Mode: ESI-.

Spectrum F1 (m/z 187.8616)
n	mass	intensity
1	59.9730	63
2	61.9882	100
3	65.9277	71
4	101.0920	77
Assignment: Likely inorganic or metal-containing ion. Retention 18.5 min. Collision energy 53.

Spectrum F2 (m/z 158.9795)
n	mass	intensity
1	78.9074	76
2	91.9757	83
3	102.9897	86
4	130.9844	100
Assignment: Likely inorganic or metal-containing ion. Retention 18.5 min. Collision energy 53.

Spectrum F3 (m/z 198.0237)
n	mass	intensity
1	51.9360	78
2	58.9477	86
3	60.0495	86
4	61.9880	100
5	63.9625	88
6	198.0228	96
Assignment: Likely inorganic or metal-containing ion. Retention 18.5 min. Collision energy 53.

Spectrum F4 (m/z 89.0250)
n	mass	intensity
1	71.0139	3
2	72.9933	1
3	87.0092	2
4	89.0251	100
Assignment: Likely formula C3H6O3 ([M-H]-, ion C3H5O3-). Retention 18.6 min. Collision energy 53.
Chance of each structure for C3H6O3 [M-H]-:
  Lactic acid, CC(O)C(=O)O, p=0.17
  1,1-dihydroxypropan-2-one, CC(=O)C(O)O, p=0.08
  Dihydroxyacetone, O=C(CO)CO, p=0.06
  prop-2-ene-1,1,2-triol, C=C(O)C(O)O, p=0.05
  3,3-dihydroxypropanal, O=CCC(O)O, p=0.04
  not listed, p=0.60
Fragment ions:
  89.0251: precursor
  72.9933: C2HO3-
  71.0139: C3H3O2-

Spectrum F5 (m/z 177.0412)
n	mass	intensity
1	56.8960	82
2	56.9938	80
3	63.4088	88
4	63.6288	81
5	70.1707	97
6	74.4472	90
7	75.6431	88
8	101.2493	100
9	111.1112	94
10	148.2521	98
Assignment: Best ion formula, uncertain: C7H5N4O2-. Much of the strong signal is not assigned to this ion. Retention 18.6 min. Collision energy 53.

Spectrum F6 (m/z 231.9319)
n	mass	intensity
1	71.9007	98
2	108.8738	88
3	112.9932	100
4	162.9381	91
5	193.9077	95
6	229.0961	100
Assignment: Likely inorganic or metal-containing ion. Retention 18.8 min. Collision energy 53.

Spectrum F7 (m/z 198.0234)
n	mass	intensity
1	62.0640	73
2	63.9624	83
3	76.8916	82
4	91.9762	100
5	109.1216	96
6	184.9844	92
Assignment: Likely inorganic or metal-containing ion. Retention 19.0 min. Collision energy 53.

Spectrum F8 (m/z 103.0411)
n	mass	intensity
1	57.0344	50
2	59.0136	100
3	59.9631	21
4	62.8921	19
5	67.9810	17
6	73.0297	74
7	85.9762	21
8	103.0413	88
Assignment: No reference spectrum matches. No formula scored well. Retention 19.2 min. Collision energy 53.

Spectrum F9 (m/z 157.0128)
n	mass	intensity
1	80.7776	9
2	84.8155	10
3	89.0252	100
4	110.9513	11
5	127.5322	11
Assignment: Best ion formula, uncertain: C5H2N4NaO-. Another ion of the same compound would help confirm this. Much of the strong signal is not assigned to this ion. Retention 19.5 min. Collision energy 53.

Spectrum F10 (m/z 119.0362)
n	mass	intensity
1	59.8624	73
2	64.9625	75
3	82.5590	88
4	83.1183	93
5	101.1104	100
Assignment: Best ion formula, uncertain: C5H3N4-. Much of the strong signal is not assigned to this ion. The spectrum may be mixed. Retention 19.7 min. Collision energy 53.

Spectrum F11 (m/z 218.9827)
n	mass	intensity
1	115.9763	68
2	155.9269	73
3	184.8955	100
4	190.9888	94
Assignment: Likely inorganic or metal-containing ion. Retention 19.8 min. Collision energy 53.

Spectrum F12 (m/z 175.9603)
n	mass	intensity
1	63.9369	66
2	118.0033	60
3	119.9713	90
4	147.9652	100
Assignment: Likely inorganic or metal-containing ion. Retention 19.9 min. Collision energy 53.

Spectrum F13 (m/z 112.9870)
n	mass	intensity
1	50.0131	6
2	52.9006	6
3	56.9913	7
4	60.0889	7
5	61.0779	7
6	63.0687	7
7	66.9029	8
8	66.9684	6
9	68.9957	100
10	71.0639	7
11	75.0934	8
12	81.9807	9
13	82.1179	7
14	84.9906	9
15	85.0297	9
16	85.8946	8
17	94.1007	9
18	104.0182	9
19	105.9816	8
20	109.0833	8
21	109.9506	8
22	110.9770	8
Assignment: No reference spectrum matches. No formula scored well. Retention 20.2 min. Collision energy 53.

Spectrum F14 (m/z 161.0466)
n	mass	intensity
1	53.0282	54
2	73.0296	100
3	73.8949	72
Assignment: Best ion formula, uncertain: C7H5N4O-. The spectrum may be mixed. Retention 20.4 min. Collision energy 53.

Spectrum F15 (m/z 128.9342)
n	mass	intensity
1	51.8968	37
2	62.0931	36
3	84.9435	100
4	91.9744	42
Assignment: Likely inorganic or metal-containing ion. The spectrum may be mixed. Retention 20.5 min. Collision energy 53.

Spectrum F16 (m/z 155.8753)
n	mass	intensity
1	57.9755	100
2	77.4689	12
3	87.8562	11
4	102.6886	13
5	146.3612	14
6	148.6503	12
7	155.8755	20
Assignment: Likely inorganic or metal-containing ion. This scan alone may not settle the call. Retention 21.1 min. Collision energy 53.

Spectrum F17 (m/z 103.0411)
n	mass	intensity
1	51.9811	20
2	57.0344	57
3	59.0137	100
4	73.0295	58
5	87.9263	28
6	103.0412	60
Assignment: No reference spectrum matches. No formula scored well. Retention 21.1 min. Collision energy 53.

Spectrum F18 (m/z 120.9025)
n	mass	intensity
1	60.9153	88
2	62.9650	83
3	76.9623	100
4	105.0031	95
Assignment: Likely inorganic or metal-containing ion. The spectrum may be mixed. Retention 21.5 min. Collision energy 53.

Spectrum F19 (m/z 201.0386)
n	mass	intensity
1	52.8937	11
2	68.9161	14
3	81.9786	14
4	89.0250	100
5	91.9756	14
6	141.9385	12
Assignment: Likely inorganic or metal-containing ion. Retention 21.6 min. Collision energy 53.

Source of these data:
Organism: Rattus norvegicus
Acquired on: Thermo Q Exactive Orbitrap
Treatment: fluoxetine
Dose: 15 mg/kg/day
Health: control (group housed)
Time: 3 weeks treatment
Material: serum
Sample metadata: group: Control
Dataset: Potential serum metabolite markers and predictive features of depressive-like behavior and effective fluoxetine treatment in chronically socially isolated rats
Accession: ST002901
